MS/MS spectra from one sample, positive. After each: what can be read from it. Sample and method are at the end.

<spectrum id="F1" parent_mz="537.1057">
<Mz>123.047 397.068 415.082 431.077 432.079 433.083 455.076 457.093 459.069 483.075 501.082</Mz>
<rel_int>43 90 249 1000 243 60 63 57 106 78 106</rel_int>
<label>"" "C24H13O6+ (C3H8O6 lost)" "C24H15O7+ (C3H6O5 lost)" "C24H15O8+ (C3H6O4 lost)" "" "" "C26H15O8+ (CH6O4 lost)" "C26H17O8+ (CH4O4 lost)" "C25H15O9+ (C2H6O3 lost)" "C27H15O9+ (3 H2O lost)" "C27H17O10+ (2 H2O lost)"</label>
</spectrum>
Likely formula C27H20O12 ([M+H]+, ion C27H21O12+). Confidence 0.81. Observed at 170 s.

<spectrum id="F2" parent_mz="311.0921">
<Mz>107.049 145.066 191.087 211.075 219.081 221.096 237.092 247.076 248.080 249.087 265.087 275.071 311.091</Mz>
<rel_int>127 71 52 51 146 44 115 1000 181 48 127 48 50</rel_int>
<label>"C7H7O+" "C10H9O+ (C8H6O4 lost)" "C15H11+ (C3H4O5 lost)" "C14H11O2+ (C4H4O3 lost)" "C16H11O+ (C2H4O4 lost)" "C16H13O+ (C2H2O4 lost)" "C16H13O2+ (C2H2O3 lost)" "C17H11O2+ (CH2O2 + H2O lost)" "" "" "C17H13O3+ (CH2O2 lost)" "C18H11O3+ (2 H2O lost)" "C18H15O5+ (precursor)"</label>
</spectrum>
Likely formula C18H14O5 ([M+H]+, ion C18H15O5+). Confidence 0.88. Observed at 212 s.

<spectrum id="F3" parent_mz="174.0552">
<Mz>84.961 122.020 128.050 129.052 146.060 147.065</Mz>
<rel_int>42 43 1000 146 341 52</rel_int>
<label>"" "" "C9H6N+ (CH2O2 lost)" "" "C9H8NO+ (CO lost)" ""</label>
</spectrum>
[M+H]+ of C10H7NO2; best candidate, uncertain: 2-quinolinecarboxylic acid, O=C(O)c1ccc2ccccc2n1. Confidence 0.64. Observed at 91 s.
Structure candidates for C10H7NO2 [M+H]+, most likely first: 2-quinolinecarboxylic acid, O=C(O)c1ccc2ccccc2n1 64%; not listed 36%

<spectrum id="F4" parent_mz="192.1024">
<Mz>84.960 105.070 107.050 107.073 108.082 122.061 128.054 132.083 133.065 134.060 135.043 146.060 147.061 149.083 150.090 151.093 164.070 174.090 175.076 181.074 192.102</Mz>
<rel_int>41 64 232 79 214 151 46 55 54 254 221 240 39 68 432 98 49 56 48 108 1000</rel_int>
<label>"" "C8H9+ (C3H5NO2 lost)" "C7H7O+ (C4H7NO lost)" "" "C7H10N+ (C4H4O2 lost)" "C7H8NO+ (C4H6O lost)" "" "C9H10N+ (C2H4O2 lost)" "C9H9O+ (C2H5NO lost)" "C8H8NO+ (C3H6O lost)" "" "C9H8NO+ (C2H6O lost)" "" "" "" "" "C9H10NO2+ (C2H4 lost)" "C11H12NO+ (H2O lost)" "C11H11O2+ (NH3 lost)" "" "C11H14NO2+ (precursor)"</label>
</spectrum>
Composition C11H14NO2+; not identified further. Confidence 1.00. Observed at 161 s.

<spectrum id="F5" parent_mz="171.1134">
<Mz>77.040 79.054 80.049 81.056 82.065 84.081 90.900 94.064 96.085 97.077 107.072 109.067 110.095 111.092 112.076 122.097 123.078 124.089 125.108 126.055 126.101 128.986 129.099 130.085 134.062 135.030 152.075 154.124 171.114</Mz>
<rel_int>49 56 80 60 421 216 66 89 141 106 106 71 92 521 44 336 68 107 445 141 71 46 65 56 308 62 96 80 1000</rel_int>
<label>"C6H5+ (C2H10N2O2 lost)" "C6H7+ (C2H8N2O2 lost)" "C5H6N+ (C3H9NO2 lost)" "" "C5H8N+ (C3H7NO2 lost)" "C5H10N+ (C3H5NO2 lost)" "" "C6H8N+ (C2H7NO2 lost)" "" "C5H9N2+ (C3H6O2 lost)" "" "C7H9O+ (CH6N2O lost)" "C7H12N+ (CH3NO2 lost)" "C6H11N2+ (C2H4O2 lost)" "C6H10NO+ (C2H5NO lost)" "" "" "" "C7H13N2+ (CH2O2 lost)" "C6H8NO2+ (C2H7N lost)" "" "" "" "" "" "" "" "" "C8H15N2O2+ (precursor)"</label>
</spectrum>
Likely formula C8H14N2O2 ([M+H]+, ion C8H15N2O2+). Confidence 0.73. Observed at 21 s.

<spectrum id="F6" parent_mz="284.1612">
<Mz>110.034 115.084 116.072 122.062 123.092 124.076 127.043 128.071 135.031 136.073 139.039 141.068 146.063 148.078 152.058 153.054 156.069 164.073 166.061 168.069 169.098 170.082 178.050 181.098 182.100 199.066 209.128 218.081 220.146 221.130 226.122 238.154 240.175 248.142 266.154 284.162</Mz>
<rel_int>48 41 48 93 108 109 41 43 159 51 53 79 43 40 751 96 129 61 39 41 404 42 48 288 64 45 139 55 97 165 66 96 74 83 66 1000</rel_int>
<label>"C4H4N3O+ (C9H18O3 lost)" "" "C5H10NO2+ (C8H12N2O2 lost)" "C7H8NO+ (C6H14N2O3 lost)" "C7H11N2+ (C6H11NO4 lost)" "C7H10NO+ (C6H12N2O3 lost)" "" "C6H10NO2+ (C7H12N2O2 lost)" "" "C3H10N3O3+ (C10H12O lost)" "C7H7O3+ (C6H15N3O lost)" "C6H9N2O2+ (C7H13NO2 lost)" "" "C9H10NO+ (C4H12N2O3 lost)" "" "C8H9O3+ (C5H13N3O lost)" "" "C9H10NO2+ (C4H12N2O2 lost)" "C7H8N3O2+ (C6H14O2 lost)" "" "C8H13N2O2+ (C5H9NO2 lost)" "C8H12NO3+ (C5H10N2O lost)" "" "C9H13N2O2+ (C4H9NO2 lost)" "" "" "C11H17N2O2+ (C2H5NO2 lost)" "" "C12H18N3O+ (CH2O2 + H2O lost)" "C12H17N2O2+ (CH5NO2 lost)" "C10H16N3O3+ (C3H6O lost)" "C12H20N3O2+ (CH2O2 lost)" "" "C13H18N3O2+ (2 H2O lost)" "" "C13H22N3O4+ (precursor)"</label>
</spectrum>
Ion formula probably C13H22N3O4+. A better scan would help confirm this. Confidence 0.73. Observed at 23 s.

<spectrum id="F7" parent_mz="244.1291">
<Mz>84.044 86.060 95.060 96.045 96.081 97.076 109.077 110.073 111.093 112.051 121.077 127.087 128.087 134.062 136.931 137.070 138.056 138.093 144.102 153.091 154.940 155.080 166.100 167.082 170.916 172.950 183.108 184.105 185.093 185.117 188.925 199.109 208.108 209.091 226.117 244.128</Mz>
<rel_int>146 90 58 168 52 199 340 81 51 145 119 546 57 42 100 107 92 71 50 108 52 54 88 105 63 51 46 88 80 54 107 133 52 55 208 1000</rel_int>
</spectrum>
Ranked ion formulas (unconfirmed): C10H18N3O4+ 0.88. The first would be C10H17N3O4 as [M+H]+. Assuming C10H18N3O4+: peaks explained: 226.117 C10H16N3O3+, 209.091 C10H13N2O3+, 208.108 C10H14N3O2+, 199.109 C9H15N2O3+, 185.093 C8H13N2O3+, 167.082 C8H11N2O2+, 153.091 C9H13O2+, 144.102 C7H14NO2+, 138.093 C8H12NO+, 138.056 C7H8NO2+, 134.062 C8H8NO+, 127.087 C6H11N2O+, 121.077 C7H9N2+, 112.051 C4H6N3O+, 111.093 C6H11N2+, 109.077 C6H9N2+, 97.076 C5H9N2+, 96.081 C6H10N+, 96.045 C5H6NO+, 95.060 C5H7N2+, 86.060 C4H8NO+, 84.044 C4H6NO+. Neutral losses: H2O + NH3 to 209.091, CH3NO to 199.109. Observed at 19 s.

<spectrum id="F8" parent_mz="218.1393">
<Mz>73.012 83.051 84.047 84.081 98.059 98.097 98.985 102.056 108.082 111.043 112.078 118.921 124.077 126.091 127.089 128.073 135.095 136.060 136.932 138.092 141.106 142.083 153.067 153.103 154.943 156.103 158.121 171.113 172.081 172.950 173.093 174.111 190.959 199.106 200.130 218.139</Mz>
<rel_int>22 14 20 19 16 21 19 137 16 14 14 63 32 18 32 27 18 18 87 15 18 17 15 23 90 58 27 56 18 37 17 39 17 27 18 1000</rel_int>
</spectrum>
Ion formula probably C10H20NO4+. Observed at 18 s.

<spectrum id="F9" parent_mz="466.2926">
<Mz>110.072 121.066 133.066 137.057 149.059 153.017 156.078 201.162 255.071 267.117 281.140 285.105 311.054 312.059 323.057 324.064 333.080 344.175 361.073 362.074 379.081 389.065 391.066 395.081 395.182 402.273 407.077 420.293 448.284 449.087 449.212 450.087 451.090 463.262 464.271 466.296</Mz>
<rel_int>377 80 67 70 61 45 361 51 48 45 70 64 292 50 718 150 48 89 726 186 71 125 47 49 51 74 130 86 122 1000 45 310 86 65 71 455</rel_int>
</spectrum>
Ion formula probably C24H40N3O6+. A better scan would help confirm this. Much of the strong signal is not assigned to this ion. Observed at 232 s.

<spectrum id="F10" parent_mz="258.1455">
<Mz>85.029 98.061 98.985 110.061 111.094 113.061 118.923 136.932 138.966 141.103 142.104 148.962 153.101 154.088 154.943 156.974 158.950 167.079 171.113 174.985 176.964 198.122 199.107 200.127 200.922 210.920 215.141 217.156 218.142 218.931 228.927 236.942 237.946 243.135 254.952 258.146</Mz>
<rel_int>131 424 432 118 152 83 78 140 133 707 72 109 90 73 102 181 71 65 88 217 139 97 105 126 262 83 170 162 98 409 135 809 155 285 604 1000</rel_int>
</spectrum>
Ion formula probably C11H20N3O4+. A better scan would help confirm this. Much of the strong signal is not assigned to this ion. Observed at 16 s.

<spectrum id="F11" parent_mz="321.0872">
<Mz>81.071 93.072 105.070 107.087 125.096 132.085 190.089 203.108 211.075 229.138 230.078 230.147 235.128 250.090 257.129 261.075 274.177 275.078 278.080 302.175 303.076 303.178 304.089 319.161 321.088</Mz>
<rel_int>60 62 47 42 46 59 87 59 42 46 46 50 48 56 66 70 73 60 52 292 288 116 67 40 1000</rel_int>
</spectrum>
Composition C18H13N2O4+; not identified further. A better scan would help confirm this. Observed at 223 s.

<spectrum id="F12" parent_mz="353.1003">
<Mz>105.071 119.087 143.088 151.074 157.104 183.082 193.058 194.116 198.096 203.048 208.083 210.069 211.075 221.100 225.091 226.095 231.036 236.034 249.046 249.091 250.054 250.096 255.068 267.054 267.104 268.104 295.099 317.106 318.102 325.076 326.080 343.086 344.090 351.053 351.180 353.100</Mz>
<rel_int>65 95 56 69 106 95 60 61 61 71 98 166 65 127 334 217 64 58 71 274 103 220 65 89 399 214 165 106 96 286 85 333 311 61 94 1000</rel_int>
<label>"C8H9+" "C9H11+" "C11H11+" "" "" "C13H11O+ (C5H7NaO5 lost)" "" "" "" "" "" "" "" "" "" "" "" "" "" "" "" "" "C15H11O4+ (C3H7NaO2 lost)" "" "C17H15O3+ (CH3NaO3 lost)" "" "C18H15O4+ (H3NaO2 lost)" "C17H17O6+ (CHNa lost)" "" "" "" "" "" "" "" "C18H18NaO6+ (precursor)"</label>
</spectrum>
Ion formula probably C18H18NaO6+. A better scan would help confirm this. Confidence 0.79. Observed at 224 s.

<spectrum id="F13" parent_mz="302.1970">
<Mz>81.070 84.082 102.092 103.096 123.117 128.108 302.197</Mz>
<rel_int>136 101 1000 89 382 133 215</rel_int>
<label>"C6H9+" "C5H10N+" "C5H12NO+" "" "C9H15+ (C6H13NO5 lost)" "C7H14NO+ (C8H14O4 lost)" "C15H28NO5+ (precursor)"</label>
</spectrum>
[M+H]+ of C15H27NO5; best candidate, uncertain: CC1(C)CC(OC(=O)CCC(=O)O)CC(C)(C)N1CCO. Confidence 0.65. Observed at 63 s.
Structure candidates for C15H27NO5 [M+H]+, most likely first: CC1(C)CC(OC(=O)CCC(=O)O)CC(C)(C)N1CCO 65%; CC1(C)CC(O)CC(C)(C)N1CCOC(=O)CCC(=O)O 5%; CCON1C(C)(C)CC(OC(=O)CCC(=O)O)CC1(C)C 4%; CC(O)N1C(C)(C)CC(OC(=O)CCC(=O)O)CC1(C)C 3%; not listed 23%

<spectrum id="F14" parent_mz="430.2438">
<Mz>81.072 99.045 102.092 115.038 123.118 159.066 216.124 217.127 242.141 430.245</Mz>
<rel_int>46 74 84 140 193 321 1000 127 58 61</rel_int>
<label>"C6H9+" "C5H7O2+" "C5H12NO+" "C5H7O3+ (*C(=O)CCC(=O)OC)" "C9H15+" "C7H11O4+ (*CCOC(=O)CCC(=O)OC)" "C10H18NO4+" "" "C12H20NO4+ (C9H16O4 lost)" "C21H36NO8+ (precursor)"</label>
</spectrum>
Likely COC(=O)CCC(=O)OCCN1C(C)(C)CC(OC(=O)CCC(=O)OC)CC1(C)C (C21H35NO8, [M+H]+). Confidence 0.78. Observed at 211 s.
Structure candidates for C21H35NO8 [M+H]+, most likely first: COC(=O)CCC(=O)OCCN1C(C)(C)CC(OC(=O)CCC(=O)OC)CC1(C)C 78%; not listed 22%

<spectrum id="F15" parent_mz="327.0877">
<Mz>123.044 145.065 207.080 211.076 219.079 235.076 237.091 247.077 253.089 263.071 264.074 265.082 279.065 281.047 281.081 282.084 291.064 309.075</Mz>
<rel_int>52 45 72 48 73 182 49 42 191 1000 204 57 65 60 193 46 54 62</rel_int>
<label>"" "C10H9O+ (C8H6O5 lost)" "C15H11O+ (C3H4O5 lost)" "C14H11O2+ (C4H4O4 lost)" "" "C16H11O2+ (C2H4O4 lost)" "C16H13O2+ (C2H2O4 lost)" "C17H11O2+ (CH4O4 lost)" "C16H13O3+ (C2H2O3 lost)" "C17H11O3+ (CH2O2 + H2O lost)" "" "" "C17H11O4+ (CH4O2 lost)" "C16H9O5+ (C2H6O lost)" "C17H13O4+ (CH2O2 lost)" "" "C18H11O4+ (2 H2O lost)" "C18H13O5+ (H2O lost)"</label>
</spectrum>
Likely formula C18H14O6 ([M+H]+, ion C18H15O6+). Confidence 0.85. Observed at 180 s.

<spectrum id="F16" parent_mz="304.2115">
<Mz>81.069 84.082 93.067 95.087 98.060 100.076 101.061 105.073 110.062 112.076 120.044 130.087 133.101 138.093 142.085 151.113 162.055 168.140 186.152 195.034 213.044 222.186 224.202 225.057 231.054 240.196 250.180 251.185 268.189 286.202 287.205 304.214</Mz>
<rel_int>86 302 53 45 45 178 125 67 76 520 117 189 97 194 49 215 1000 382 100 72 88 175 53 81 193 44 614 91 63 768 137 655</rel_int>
<label>"C6H9+" "C5H10N+" "" "C7H11+" "C5H8NO+" "C5H10NO+" "C5H9O2+" "" "C6H8NO+ (C9H22O4 lost)" "C6H10NO+ (C9H20O4 lost)" "C7H6NO+ (C8H24O4 lost)" "C6H12NO2+ (C9H18O3 lost)" "C10H13+ (C5H17NO5 lost)" "C8H12NO+ (C7H18O4 lost)" "" "C10H15O+ (C5H15NO4 lost)" "" "C10H18NO+ (C5H12O4 lost)" "" "" "" "C14H24NO+ (CH6O4 lost)" "C14H26NO+ (CH4O4 lost)" "" "" "C14H26NO2+ (CH2O2 + H2O lost)" "C15H24NO2+ (3 H2O lost)" "" "" "C15H28NO4+ (H2O lost)" "" "C15H30NO5+ (precursor)"</label>
</spectrum>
Likely formula C15H29NO5 ([M+H]+, ion C15H30NO5+). Class: Fatty Acyls. Confidence 0.97. Observed at 185 s.
Structure candidates for C15H29NO5 [M+H]+, most likely first: O=C(O)CCCCCCCC(O)CNCCCCC(=O)O (in silico) 11%; not listed 89%

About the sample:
Sample origin: Ceratotherium simum simum
Instrument: maXis
Study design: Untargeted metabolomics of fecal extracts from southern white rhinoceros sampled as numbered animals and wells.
Method: C18 RP-UHPLC, positive mode, Bruker maXis Impact
Extract: methanol
Material: feces
Data set: SD Zoo - TheWilds - Maxis
